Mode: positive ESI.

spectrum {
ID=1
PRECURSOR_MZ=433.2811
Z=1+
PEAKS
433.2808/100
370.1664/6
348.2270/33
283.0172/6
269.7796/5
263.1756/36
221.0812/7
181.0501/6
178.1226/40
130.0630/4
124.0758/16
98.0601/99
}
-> Tentatively O=C1CCCN1CCC(CC(CCN1CCCC1=O)N1CCCC1=O)N1CCCC1=O (C23H36N4O4, [M+H]+). Observed at 2.7 min.
Possible structures for C23H36N4O4 [M+H]+ (probability): O=C1CCCN1CCC(CC(CCN1CCCC1=O)N1CCCC1=O)N1CCCC1=O (70%); something else (30%)
Peak formulas, by exact mass: 433.2808: precursor; 263.1756: C15H23N2O2+ (loss of C8H14N2O2); 221.0812: C12H13O4+; 178.1226: C11H16NO+; 124.0758: C7H10NO+; 98.0601: C5H8NO+

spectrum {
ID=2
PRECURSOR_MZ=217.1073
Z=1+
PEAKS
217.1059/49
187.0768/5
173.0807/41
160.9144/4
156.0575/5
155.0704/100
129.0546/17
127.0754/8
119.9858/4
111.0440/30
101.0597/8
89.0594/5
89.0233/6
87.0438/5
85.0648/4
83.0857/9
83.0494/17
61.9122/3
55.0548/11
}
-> Tentatively Lactone G (AA-DEG), O=C1CCCCC(=O)OCCOCCO1 (C10H16O5, [M+H]+). Observed at 2.8 min.
Possible structures for C10H16O5 [M+H]+ (probability): Lactone G (AA-DEG), O=C1CCCCC(=O)OCCOCCO1 (61%); something else (39%)
Peak formulas, by exact mass: 217.1059: precursor; 173.0807: C8H13O4+ (loss of C2H4O); 155.0704: C8H11O3+ (loss of C2H6O2); 129.0546: C6H9O3+ (loss of C4H8O2); 127.0754: C7H11O2+ (loss of C3H6O3); 111.0440: C6H7O2+ (loss of C4H10O3); 101.0597: C5H9O2+ (loss of C5H8O3); 89.0594: C4H9O2+ (loss of C6H8O3); 89.0233: C3H5O3+ (loss of C7H12O2); 87.0438: C4H7O2+ (loss of C6H10O3); 83.0857: C6H11+ (loss of C4H6O5); 83.0494: C5H7O+ (loss of C5H10O4); 55.0548: C4H7+ (loss of C6H10O5)

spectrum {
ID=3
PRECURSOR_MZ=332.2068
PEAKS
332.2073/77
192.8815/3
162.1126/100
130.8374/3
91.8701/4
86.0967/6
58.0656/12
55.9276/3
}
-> Probably CAR 9:1;O2, C16H29NO6, as [M+H]+. This scan alone may not settle the call. Observed at 2.8 min.
Peak formulas, by exact mass: 332.2073: precursor; 162.1126: C7H16NO3+ (loss of C9H14O3); 86.0967: C5H12N+; 58.0656: C3H8N+

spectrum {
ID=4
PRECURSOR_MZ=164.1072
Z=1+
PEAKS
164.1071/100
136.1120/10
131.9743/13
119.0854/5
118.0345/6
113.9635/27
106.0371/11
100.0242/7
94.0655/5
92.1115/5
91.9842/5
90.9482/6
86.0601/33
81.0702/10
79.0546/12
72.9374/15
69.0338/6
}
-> Composition C10H14NO+; not identified further. Observed at 2.8 min.

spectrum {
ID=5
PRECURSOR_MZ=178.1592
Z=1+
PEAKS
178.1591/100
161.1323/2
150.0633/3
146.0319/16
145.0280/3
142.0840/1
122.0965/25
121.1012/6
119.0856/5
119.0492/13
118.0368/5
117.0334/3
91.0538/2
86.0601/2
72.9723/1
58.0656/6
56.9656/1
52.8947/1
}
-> Composition C12H20N+; not identified further. This scan alone may not settle the call. Observed at 2.9 min.
Peak formulas, by exact mass: 178.1591: precursor; 161.1323: C12H17+ (loss of NH3); 122.0965: C8H12N+ (loss of C4H8); 121.1012: C9H13+ (loss of C3H7N); 119.0856: C9H11+ (loss of C3H9N); 91.0538: C7H7+ (loss of C5H13N); 58.0656: C3H8N+ (loss of C9H12)

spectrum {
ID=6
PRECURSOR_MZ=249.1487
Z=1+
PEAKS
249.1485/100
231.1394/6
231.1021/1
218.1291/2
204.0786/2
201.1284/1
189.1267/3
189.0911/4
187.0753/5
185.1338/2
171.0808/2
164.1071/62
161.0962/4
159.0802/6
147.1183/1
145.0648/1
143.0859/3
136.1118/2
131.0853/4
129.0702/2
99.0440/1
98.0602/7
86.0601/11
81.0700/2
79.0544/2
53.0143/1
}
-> Composition C15H21O3+; not identified further. Observed at 2.9 min.

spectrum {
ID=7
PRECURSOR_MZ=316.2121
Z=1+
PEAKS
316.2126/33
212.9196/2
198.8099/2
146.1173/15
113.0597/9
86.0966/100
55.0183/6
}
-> Ion C16H30NO5+, likely [M+H]+ of C16H29NO5; structure open. This scan alone may not settle the call. Observed at 3.0 min.
Possible structures for C16H29NO5 [M+H]+ (probability): CC(C)CC(NC(=O)CCCCCCCCC(=O)O)C(=O)O (in silico) (8%); CCC(C)C(NC(=O)CCCCCCCCC(=O)O)C(=O)O (in silico) (4%); something else (88%)
Peak formulas, by exact mass: 316.2126: precursor; 146.1173: C7H16NO2+ (loss of C9H14O3); 113.0597: C6H9O2+; 86.0966: C5H12N+; 55.0183: C3H3O+

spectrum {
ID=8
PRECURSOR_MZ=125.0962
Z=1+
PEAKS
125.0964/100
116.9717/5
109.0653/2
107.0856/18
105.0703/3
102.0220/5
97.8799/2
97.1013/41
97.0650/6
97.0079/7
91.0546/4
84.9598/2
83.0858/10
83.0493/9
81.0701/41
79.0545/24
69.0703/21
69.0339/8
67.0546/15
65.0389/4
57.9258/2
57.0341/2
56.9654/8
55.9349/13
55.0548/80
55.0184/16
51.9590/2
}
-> Ion C8H13O+, likely [M+H]+ of C8H12O; structure open. Observed at 3.3 min.
Peak formulas, by exact mass: 125.0964: precursor; 107.0856: C8H11+ (loss of H2O); 97.1013: C7H13+ (loss of CO); 97.0650: C6H9O+ (loss of C2H4); 91.0546: C7H7+ (loss of CH6O); 83.0858: C6H11+ (loss of C2H2O); 83.0493: C5H7O+ (loss of C3H6); 81.0701: C6H9+ (loss of C2H4O); 79.0545: C6H7+ (loss of C2H6O); 69.0703: C5H9+ (loss of C3H4O); 69.0339: C4H5O+ (loss of C4H8); 67.0546: C5H7+ (loss of C3H6O); 65.0389: C5H5+ (loss of C3H8O); 55.0548: C4H7+ (loss of C4H6O); 55.0184: C3H3O+ (loss of C5H10)

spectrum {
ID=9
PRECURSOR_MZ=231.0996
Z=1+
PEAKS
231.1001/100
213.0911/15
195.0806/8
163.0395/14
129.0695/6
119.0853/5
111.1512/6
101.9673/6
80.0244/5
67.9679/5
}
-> Composition C12H16NaO3+; not identified further. Another ion of the same compound would help confirm this. Observed at 3.4 min.

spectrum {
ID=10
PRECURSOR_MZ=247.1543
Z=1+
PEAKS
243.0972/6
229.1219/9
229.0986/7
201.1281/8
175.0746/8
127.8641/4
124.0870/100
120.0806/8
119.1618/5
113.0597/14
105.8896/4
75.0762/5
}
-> Tentative composition C12H23O5+. Another ion of the same compound would help confirm this. Observed at 3.4 min.

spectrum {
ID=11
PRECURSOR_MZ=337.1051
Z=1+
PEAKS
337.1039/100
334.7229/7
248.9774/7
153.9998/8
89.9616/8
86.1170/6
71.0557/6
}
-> Tentative composition C18H18NaO5+. This scan alone may not settle the call. Observed at 3.5 min.

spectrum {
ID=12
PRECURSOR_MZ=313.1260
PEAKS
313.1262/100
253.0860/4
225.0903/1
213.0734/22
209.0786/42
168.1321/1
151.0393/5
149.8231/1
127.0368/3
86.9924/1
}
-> Tentatively COC(=O)CC(C)OC(=O)CC(C)OC(=O)CC(C)O (C13H22O7, [M+Na]+). Observed at 3.7 min.
Possible structures for C13H22O7 [M+Na]+ (probability): COC(=O)CC(C)OC(=O)CC(C)OC(=O)CC(C)O (60%); something else (40%)
Peak formulas, by exact mass: 313.1262: precursor; 213.0734: C8H14NaO5+ (loss of C5H8O2); 209.0786: C9H14NaO4+ (loss of C4H8O3); 151.0393: C8H7O3+ (loss of C5H15NaO4); 127.0368: C4H8NaO3+ (loss of C9H14O4)

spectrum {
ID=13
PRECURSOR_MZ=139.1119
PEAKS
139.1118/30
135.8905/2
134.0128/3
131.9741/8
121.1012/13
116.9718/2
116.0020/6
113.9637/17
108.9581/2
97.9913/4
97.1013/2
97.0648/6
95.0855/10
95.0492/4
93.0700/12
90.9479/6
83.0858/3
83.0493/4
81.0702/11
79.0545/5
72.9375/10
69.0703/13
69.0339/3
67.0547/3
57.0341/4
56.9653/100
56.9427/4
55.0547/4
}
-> Composition C9H15O+; not identified further. Much of the strong signal is not assigned to this ion. Observed at 3.8 min.

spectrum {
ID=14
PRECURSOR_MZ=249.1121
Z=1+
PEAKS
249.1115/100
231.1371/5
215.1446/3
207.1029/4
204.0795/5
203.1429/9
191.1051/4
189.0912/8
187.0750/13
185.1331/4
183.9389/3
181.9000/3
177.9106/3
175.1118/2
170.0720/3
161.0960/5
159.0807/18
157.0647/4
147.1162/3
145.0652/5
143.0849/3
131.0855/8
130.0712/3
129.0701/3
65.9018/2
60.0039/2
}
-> Tentative composition C14H17O4+. Observed at 3.8 min.
Peak formulas, by exact mass: 249.1115: precursor; 189.0912: C12H13O2+ (loss of C2H4O2); 187.0750: C12H11O2+ (loss of C2H6O2); 175.1118: C12H15O+ (loss of C2H2O3); 170.0720: C12H10O+•; 161.0960: C11H13O+ (loss of C3H4O3); 159.0807: C11H11O+ (loss of C3H6O3); 157.0647: C11H9O+ (loss of C3H8O3); 147.1162: C11H15+ (loss of C3H2O4); 145.0652: C10H9O+ (loss of C4H8O3); 143.0849: C11H11+ (loss of C3H6O4); 131.0855: C10H11+ (loss of C4H6O4); 129.0701: C10H9+ (loss of C4H8O4)

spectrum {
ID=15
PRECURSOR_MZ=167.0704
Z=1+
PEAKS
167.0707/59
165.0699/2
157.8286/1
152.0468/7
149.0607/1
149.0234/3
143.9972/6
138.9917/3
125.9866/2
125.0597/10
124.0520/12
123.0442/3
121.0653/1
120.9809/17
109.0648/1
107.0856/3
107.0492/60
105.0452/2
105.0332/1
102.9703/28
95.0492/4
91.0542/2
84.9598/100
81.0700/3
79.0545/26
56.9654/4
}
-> Composition C9H11O3+; not identified further. Observed at 3.9 min.

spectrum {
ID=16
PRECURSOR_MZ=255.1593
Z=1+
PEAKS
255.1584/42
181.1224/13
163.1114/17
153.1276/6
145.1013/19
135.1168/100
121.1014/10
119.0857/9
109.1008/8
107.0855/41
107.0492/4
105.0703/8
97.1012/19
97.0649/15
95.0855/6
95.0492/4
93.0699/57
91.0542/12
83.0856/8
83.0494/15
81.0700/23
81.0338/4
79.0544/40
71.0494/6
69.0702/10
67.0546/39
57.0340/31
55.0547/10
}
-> Ion C14H23O4+, likely [M+H]+ of C14H22O4; structure open. Observed at 3.9 min.
Peak formulas, by exact mass: 255.1584: precursor; 181.1224: C11H17O2+ (loss of C3H6O2); 163.1114: C11H15O+ (loss of C3H8O3); 153.1276: C10H17O+ (loss of C4H6O3); 145.1013: C11H13+ (loss of C3H10O4); 135.1168: C10H15+ (loss of C4H8O4); 121.1014: C9H13+ (loss of C5H10O4); 119.0857: C9H11+ (loss of C5H12O4); 109.1008: C8H13+ (loss of C6H10O4); 107.0855: C8H11+ (loss of C6H12O4); 105.0703: C8H9+ (loss of C6H14O4); 97.1012: C7H13+ (loss of C7H10O4); 97.0649: C6H9O+ (loss of C8H14O3); 95.0855: C7H11+ (loss of C7H12O4); 95.0492: C6H7O+ (loss of C8H16O3); 93.0699: C7H9+ (loss of C7H14O4); 91.0542: C7H7+ (loss of C7H16O4); 83.0856: C6H11+ (loss of C8H12O4); 83.0494: C5H7O+ (loss of C9H16O3); 81.0700: C6H9+ (loss of C8H14O4); 81.0338: C5H5O+ (loss of C9H18O3); 79.0544: C6H7+ (loss of C8H16O4); 71.0494: C4H7O+ (loss of C10H16O3); 69.0702: C5H9+ (loss of C9H14O4); 67.0546: C5H7+ (loss of C9H16O4); 57.0340: C3H5O+ (loss of C11H18O3); 55.0547: C4H7+

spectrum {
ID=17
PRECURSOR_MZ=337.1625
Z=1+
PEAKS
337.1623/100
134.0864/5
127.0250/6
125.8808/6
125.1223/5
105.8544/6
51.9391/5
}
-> Tentative composition C16H26NaO6+. Another ion of the same compound would help confirm this. Observed at 3.9 min.

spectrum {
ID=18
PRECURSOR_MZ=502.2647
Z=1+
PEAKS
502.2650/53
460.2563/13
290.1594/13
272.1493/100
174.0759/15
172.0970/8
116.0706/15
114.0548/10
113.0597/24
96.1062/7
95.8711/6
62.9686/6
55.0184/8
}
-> Ranked ion formulas (unconfirmed): C24H40NO10+ (score 0.79, explains 76%). Under C24H40NO10+: peaks explained: 290.1594 C13H24NO6+, 272.1493 C13H22NO5+, 174.0759 C7H12NO4+, 172.0970 C8H14NO3+, 113.0597 C6H9O2+, 55.0184 C3H3O+. Observed at 4.1 min.

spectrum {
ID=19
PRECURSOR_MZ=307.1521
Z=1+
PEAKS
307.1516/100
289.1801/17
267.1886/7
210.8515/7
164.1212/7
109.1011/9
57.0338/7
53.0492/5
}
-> Composition C15H24NaO5+; not identified further. This scan alone may not settle the call. Observed at 4.1 min.

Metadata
Source given for the study: environmental samples
Acquired on: Q Exactive
Study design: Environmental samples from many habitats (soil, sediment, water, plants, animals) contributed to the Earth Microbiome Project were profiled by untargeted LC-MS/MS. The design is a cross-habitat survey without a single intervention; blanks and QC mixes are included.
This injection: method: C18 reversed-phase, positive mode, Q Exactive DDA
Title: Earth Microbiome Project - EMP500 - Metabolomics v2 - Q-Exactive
